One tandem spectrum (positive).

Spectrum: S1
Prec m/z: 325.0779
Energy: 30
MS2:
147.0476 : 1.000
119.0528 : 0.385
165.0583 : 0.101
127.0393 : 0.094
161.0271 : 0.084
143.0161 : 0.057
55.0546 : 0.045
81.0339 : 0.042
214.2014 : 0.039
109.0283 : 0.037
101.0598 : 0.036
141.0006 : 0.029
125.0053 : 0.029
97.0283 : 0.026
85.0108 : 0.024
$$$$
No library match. Tentative formulas, best first: C12H21O6S2+, score 0.26. Low-mass fragments fit 127.0393 C6H7O3+. Eluted at 243 s.

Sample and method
Species: Arabidopsis thaliana
Mass spectrometer: Thermo Q Exactive HF hybrid Orbitrap
Material: plant tissue
Method: HILIC amide, positive mode
Study: Arabidopsis Nit1 knockout metabolomics
Repository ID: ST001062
